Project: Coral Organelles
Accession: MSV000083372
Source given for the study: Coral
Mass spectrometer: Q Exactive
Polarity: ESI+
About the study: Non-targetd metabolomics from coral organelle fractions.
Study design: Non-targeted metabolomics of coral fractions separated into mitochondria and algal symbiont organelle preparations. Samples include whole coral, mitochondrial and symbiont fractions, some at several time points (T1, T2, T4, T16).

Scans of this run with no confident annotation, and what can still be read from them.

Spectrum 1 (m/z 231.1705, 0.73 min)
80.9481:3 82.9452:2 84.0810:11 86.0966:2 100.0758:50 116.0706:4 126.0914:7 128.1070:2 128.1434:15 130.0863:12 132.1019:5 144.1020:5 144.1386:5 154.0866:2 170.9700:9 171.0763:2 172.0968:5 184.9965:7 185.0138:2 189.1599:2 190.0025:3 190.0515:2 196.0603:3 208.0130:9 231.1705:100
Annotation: Ion C11H23N2O3+, likely [M+H]+ of C11H22N2O3; structure open.
Peak assignments: 84.0810 C5H10N+ | 86.0966 C5H12N+ | 100.0758 C5H10NO+ | 116.0706 C5H10NO2+ | 126.0914 C7H12NO+ | 128.1434 C8H18N+ | 130.0863 C6H12NO2+ | 132.1019 C6H14NO2+ loss of C5H9NO | 144.1020 C7H14NO2+ loss of C4H9NO | 144.1386 C8H18NO+ loss of C3H5NO2 | 154.0866 C8H12NO2+ loss of C3H11NO | 172.0968 C8H14NO3+ loss of C3H9N | 189.1599 C9H21N2O2+ loss of C2H2O | 231.1705 C11H23N2O3+ precursor

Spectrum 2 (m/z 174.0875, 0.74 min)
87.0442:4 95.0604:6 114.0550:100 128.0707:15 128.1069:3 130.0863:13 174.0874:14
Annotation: Ion C6H12N3O3+, likely [M+H]+ of C6H11N3O3; structure open.
Peak assignments: 87.0442 C4H7O2+ loss of C2H5N3O | 95.0604 C5H7N2+ loss of CH5NO3 | 114.0550 C5H8NO2+ loss of CH4N2O | 174.0874 C6H12N3O3+ precursor
Chance of each structure for C6H11N3O3 [M+H]+: 2-oxoarginine, N=C(N)NCCCC(=O)C(=O)O (0.34) | none of these (0.66)

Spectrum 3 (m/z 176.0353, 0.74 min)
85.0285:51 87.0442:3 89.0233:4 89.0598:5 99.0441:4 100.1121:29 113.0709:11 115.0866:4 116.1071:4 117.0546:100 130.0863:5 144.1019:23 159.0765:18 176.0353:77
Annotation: Best ion formula, uncertain: C4H11NNaO3S+.

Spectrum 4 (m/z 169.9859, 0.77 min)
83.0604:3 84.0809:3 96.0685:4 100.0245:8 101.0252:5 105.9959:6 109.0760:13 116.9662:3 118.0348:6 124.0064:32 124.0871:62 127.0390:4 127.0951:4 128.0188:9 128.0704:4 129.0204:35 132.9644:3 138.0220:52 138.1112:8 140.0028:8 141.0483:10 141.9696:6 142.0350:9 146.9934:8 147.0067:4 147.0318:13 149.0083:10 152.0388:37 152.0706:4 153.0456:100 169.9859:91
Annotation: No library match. Formula: undetermined.

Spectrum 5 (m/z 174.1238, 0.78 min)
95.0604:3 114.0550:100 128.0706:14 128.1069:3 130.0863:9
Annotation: Ion C7H16N3O2+, likely [M+H]+ of C7H15N3O2; structure open.
Peak assignments: 114.0550 C5H8NO2+ loss of C2H8N2 | 128.0706 C6H10NO2+ loss of CH6N2 | 130.0863 C6H12NO2+ loss of CH4N2

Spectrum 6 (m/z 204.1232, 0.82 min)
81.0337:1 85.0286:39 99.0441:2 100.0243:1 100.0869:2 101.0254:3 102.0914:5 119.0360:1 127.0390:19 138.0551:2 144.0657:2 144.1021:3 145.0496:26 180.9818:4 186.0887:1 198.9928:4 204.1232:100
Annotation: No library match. Formula: undetermined. Mass differences fit C3H9N to 145.0496. By mass alone: 145.0496 C6H9O4+, 144.1021 C7H14NO2+, 144.0657 C6H10NO3+, 102.0914 C5H12NO+, 99.0441 C5H7O2+, 85.0286 C4H5O2+.

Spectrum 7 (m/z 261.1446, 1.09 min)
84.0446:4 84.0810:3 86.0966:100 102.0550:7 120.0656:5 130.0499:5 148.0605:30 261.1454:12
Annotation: Likely Leu-Glu, CC(C)CC(N)C(=O)NC(CCC(=O)O)C(=O)O or a close isomer (C11H20N2O5, [M+H]+). Likely class: Carboxylic acids and derivatives.
Peak assignments: 86.0966 C5H12N+ | 102.0550 C4H8NO2+ | 120.0656 C4H10NO3+ | 130.0499 C5H8NO3+ | 148.0605 C5H10NO4+ | 261.1454 C11H21N2O5+ precursor
Chance of each structure for C11H20N2O5 [M+H]+: Leu-Glu, CC(C)CC(N)C(=O)NC(CCC(=O)O)C(=O)O (0.88) | none of these (0.12)

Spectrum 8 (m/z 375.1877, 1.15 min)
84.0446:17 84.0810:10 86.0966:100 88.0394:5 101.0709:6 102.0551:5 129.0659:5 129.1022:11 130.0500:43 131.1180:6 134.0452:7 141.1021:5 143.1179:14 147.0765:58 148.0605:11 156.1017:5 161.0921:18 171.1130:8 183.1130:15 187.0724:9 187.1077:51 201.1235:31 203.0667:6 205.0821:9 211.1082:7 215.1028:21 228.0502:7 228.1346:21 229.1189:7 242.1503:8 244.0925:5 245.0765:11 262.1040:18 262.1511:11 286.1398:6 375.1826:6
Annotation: Tentatively Ile-Asp-Gln, CCC(C)C(N)C(=O)NC(CC(=O)O)C(=O)NC(CCC(N)=O)C(=O)O or a related isomer (C15H26N4O7, [M+H]+).
Peak assignments: 84.0446 C4H6NO+ | 84.0810 C5H10N+ | 86.0966 C5H12N+ | 88.0394 C3H6NO2+ | 101.0709 C4H9N2O+ | 102.0551 C4H8NO2+ | 129.0659 C5H9N2O2+ | 129.1022 C6H13N2O+ | 130.0500 C5H8NO3+ | 131.1180 C6H15N2O+ | 134.0452 C4H8NO4+ | 141.1021 C7H13N2O+ | 143.1179 C7H15N2O+ | 147.0765 C5H11N2O3+ | 148.0605 C5H10NO4+ | 156.1017 C8H14NO2+ | 161.0921 C6H13N2O3+ | 171.1130 C8H15N2O2+ | 183.1130 C9H15N2O2+ | 187.0724 C7H11N2O4+ | 187.1077 C8H15N2O3+ | 201.1235 C9H17N2O3+ | 203.0667 C7H11N2O5+ | 205.0821 C7H13N2O5+ | 211.1082 C10H15N2O3+ | 215.1028 C9H15N2O4+ | 228.0502 C9H10NO6+ | 228.1346 C10H18N3O3+ | 229.1189 C10H17N2O4+ | 242.1503 C11H20N3O3+ | 244.0925 C9H14N3O5+ | 245.0765 C9H13N2O6+ | 262.1040 C9H16N3O6+ | 286.1398 C12H20N3O5+ loss of C3H7NO2

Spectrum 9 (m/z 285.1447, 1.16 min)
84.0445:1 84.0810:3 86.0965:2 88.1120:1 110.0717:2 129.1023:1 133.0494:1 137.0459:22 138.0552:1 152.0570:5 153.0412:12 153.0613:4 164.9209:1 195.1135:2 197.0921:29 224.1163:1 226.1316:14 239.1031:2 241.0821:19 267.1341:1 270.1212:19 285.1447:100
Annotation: Likely Palythene, CC=CNC1=C(OC)C(=NCC(=O)O)CC(O)(CO)C1 (C13H20N2O5, [M+H]+). Likely class: Carboxylic acids and derivatives.
Peak assignments: 84.0810 C5H10N+ | 86.0965 C5H12N+ | 153.0412 C7H7NO3+• | 195.1135 C10H15N2O2+ loss of C3H6O3 | 197.0921 C9H13N2O3+ loss of C4H8O2 | 226.1316 C11H18N2O3+• | 239.1031 C11H15N2O4+ loss of C2H6O | 241.0821 C10H13N2O5+ loss of C3H8 | 270.1212 C12H18N2O5+• | 285.1447 C13H21N2O5+ precursor
Chance of each structure for C13H20N2O5 [M+H]+: Palythene, CC=CNC1=C(OC)C(=NCC(=O)O)CC(O)(CO)C1 (0.82) | none of these (0.18)

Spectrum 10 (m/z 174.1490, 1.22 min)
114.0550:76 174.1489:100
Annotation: Best ion formula, uncertain: C9H20NO2+.

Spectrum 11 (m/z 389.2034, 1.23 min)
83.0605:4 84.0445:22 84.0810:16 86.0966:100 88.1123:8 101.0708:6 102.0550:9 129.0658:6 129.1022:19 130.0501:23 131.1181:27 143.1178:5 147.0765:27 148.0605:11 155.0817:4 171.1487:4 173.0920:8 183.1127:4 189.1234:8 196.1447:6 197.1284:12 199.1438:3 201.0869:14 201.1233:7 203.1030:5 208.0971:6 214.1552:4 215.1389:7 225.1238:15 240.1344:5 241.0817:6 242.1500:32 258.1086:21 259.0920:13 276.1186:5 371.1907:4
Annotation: Tentatively Leu-Glu-Gln, CC(C)CC(N)C(=O)NC(CCC(=O)O)C(=O)NC(CCC(N)=O)C(=O)O or a related isomer (C16H28N4O7, [M+H]+).
Peak assignments: 84.0445 C4H6NO+ | 84.0810 C5H10N+ | 86.0966 C5H12N+ | 88.1123 C5H14N+ | 101.0708 C4H9N2O+ | 102.0550 C4H8NO2+ | 129.0658 C5H9N2O2+ | 129.1022 C6H13N2O+ | 130.0501 C5H8NO3+ | 131.1181 C6H15N2O+ | 143.1178 C7H15N2O+ | 147.0765 C5H11N2O3+ | 148.0605 C5H10NO4+ | 155.0817 C7H11N2O2+ | 171.1487 C9H19N2O+ | 173.0920 C7H13N2O3+ | 183.1127 C9H15N2O2+ | 189.1234 C8H17N2O3+ | 196.1447 C10H18N3O+ | 197.1284 C10H17N2O2+ | 201.0869 C8H13N2O4+ | 201.1233 C9H17N2O3+ | 203.1030 C8H15N2O4+ | 208.0971 C11H14NO3+ | 215.1389 C10H19N2O3+ | 225.1238 C11H17N2O3+ | 240.1344 C11H18N3O3+ | 241.0817 C10H13N2O5+ | 242.1500 C11H20N3O3+ | 258.1086 C10H16N3O5+ | 259.0920 C10H15N2O6+ | 276.1186 C10H18N3O6+

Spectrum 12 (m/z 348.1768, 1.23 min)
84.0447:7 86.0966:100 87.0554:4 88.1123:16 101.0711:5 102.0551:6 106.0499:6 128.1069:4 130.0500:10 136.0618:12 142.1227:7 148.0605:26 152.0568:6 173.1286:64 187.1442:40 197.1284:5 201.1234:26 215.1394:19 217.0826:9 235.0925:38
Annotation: Ion C14H26N3O7+, likely [M+H]+ of C14H25N3O7; structure open. Likely class: Polypeptides.
Peak assignments: 84.0447 C4H6NO+ | 86.0966 C5H12N+ | 88.1123 C5H14N+ | 101.0711 C4H9N2O+ | 102.0551 C4H8NO2+ | 106.0499 C3H8NO3+ | 130.0500 C5H8NO3+ | 142.1227 C8H16NO+ | 148.0605 C5H10NO4+ | 173.1286 C8H17N2O2+ | 187.1442 C9H19N2O2+ | 197.1284 C10H17N2O2+ | 201.1234 C9H17N2O3+ | 215.1394 C10H19N2O3+ | 217.0826 C8H13N2O5+ | 235.0925 C8H15N2O6+
Chance of each structure for C14H25N3O7 [M+H]+: Leu-Ser-Glu, CC(C)CC(N)C(=O)NC(CO)C(=O)NC(CCC(=O)O)C(=O)O (0.17) | none of these (0.83)

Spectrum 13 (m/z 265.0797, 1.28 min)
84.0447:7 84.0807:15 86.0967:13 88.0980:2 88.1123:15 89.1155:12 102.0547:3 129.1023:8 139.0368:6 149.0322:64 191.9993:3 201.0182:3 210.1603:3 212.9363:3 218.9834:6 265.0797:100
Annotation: Likely Thymidine, Cc1cn(C2CC(O)C(CO)O2)c(=O)[nH]c1=O or a close isomer (C10H14N2O5, [M+Na]+). Likely class: Pyrimidine nucleosides.
Peak assignments: 84.0447 C4H6NO+ | 84.0807 C5H10N+ | 86.0967 C5H12N+ | 102.0547 C4H8NO2+ | 129.1023 C6H13N2O+ | 139.0368 C5H8NaO3+ | 149.0322 C5H6N2NaO2+ | 265.0797 C10H14N2NaO5+ precursor
Chance of each structure for C10H14N2O5 [M+Na]+: Thymidine, Cc1cn(C2CC(O)C(CO)O2)c(=O)[nH]c1=O (0.47) | Cc1cn(C2OCC(O)C2CO)c(=O)nc1O (0.04) | none of these (0.49)

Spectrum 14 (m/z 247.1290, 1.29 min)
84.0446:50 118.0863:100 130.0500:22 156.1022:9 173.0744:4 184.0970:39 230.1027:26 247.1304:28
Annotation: Likely gamma-glutamylvaline, CC(C)C(NC(=O)CCC(N)C(=O)O)C(=O)O (C10H18N2O5, [M+H]+). Likely class: Carboxylic acids and derivatives.
Peak assignments: 84.0446 C4H6NO+ | 118.0863 C5H12NO2+ from *NC(C(=O)O)C(C)C | 130.0500 C5H8NO3+ from *C(=O)CCC(N)C(=O)O | 156.1022 C8H14NO2+ loss of C2H5NO3 | 184.0970 C9H14NO3+ loss of CH5NO2 | 230.1027 C10H16NO5+ loss of NH3 | 247.1304 C10H19N2O5+ precursor
Chance of each structure for C10H18N2O5 [M+H]+: gamma-glutamylvaline, CC(C)C(NC(=O)CCC(N)C(=O)O)C(=O)O (0.72) | 2-amino-5-[[(1S)-1-carboxybutyl]amino]-5-oxopentanoic acid, CCCC(NC(=O)CCC(N)C(=O)O)C(=O)O (0.08) | none of these (0.20)

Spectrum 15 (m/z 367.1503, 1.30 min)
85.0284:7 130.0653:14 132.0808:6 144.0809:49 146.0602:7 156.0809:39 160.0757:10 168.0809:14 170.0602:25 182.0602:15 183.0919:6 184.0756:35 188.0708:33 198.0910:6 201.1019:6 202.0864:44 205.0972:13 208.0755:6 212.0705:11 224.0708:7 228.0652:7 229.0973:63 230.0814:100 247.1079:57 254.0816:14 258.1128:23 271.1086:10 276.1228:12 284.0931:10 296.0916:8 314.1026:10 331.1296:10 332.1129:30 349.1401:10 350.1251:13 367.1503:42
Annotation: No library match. Tentative formulas, best first: C17H23N2O7+ (93% of fragment height). The first would be C17H22N2O7 as [M+H]+. Assuming C17H23N2O7+: assigned ions: 349.1401 C17H21N2O6+, 332.1129 C17H18NO6+, 331.1296 C17H19N2O5+, 314.1026 C17H16NO5+, 296.0916 C17H14NO4+, 276.1228 C15H18NO4+, 271.1086 C15H15N2O3+, 258.1128 C15H16NO3+, 254.0816 C15H12NO3+, 247.1079 C13H15N2O3+, 230.0814 C13H12NO3+, 229.0973 C13H13N2O2+, 224.0708 C14H10NO2+, 208.0755 C14H10NO+, 205.0972 C11H13N2O2+, 202.0864 C12H12NO2+, 201.1019 C12H13N2O+, 198.0910 C13H12NO+, 188.0708 C11H10NO2+, 184.0756 C12H10NO+, 183.0919 C12H11N2+, 182.0602 C12H8NO+, 170.0602 C11H8NO+, 168.0809 C12H10N+, 160.0757 C10H10NO+, 156.0809 C11H10N+, 146.0602 C9H8NO+, 144.0809 C10H10N+, 132.0808 C9H10N+, 130.0653 C9H8N+, 85.0284 C4H5O2+. Mass differences fit H2O to 349.1401, H2O + NH3 to 332.1129, C6H10O5 to 205.0972.

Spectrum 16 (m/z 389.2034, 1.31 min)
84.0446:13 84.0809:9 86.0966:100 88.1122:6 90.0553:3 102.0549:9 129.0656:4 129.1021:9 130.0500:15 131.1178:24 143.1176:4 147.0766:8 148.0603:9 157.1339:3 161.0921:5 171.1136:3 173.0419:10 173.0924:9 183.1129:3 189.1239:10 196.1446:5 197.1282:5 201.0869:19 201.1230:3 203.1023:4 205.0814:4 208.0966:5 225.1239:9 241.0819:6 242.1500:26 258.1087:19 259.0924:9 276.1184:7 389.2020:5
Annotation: Tentatively Leu-Gln-Glu, CC(C)CC(N)C(=O)NC(CCC(N)=O)C(=O)NC(CCC(=O)O)C(=O)O or a related isomer (C16H28N4O7, [M+H]+).
Peak assignments: 84.0446 C4H6NO+ | 84.0809 C5H10N+ | 86.0966 C5H12N+ | 88.1122 C5H14N+ | 102.0549 C4H8NO2+ | 129.1021 C6H13N2O+ | 130.0500 C5H8NO3+ | 131.1178 C6H15N2O+ | 143.1176 C7H15N2O+ | 147.0766 C5H11N2O3+ | 148.0603 C5H10NO4+ | 161.0921 C6H13N2O3+ | 173.0924 C7H13N2O3+ | 189.1239 C8H17N2O3+ | 196.1446 C10H18N3O+ | 197.1282 C10H17N2O2+ | 201.0869 C8H13N2O4+ | 203.1023 C8H15N2O4+ | 208.0966 C11H14NO3+ | 225.1239 C11H17N2O3+ | 241.0819 C10H13N2O5+ | 242.1500 C11H20N3O3+ | 258.1087 C10H16N3O5+ | 259.0924 C10H15N2O6+ | 276.1184 C10H18N3O6+ | 389.2020 C16H29N4O7+ precursor
Chance of each structure for C16H28N4O7 [M+H]+: Ile-Gln-Glu, CCC(C)C(N)C(=O)NC(CCC(N)=O)C(=O)NC(CCC(=O)O)C(=O)O (0.17) | Leu-Gln-Glu, CC(C)CC(N)C(=O)NC(CCC(N)=O)C(=O)NC(CCC(=O)O)C(=O)O (0.11) | none of these (0.72)
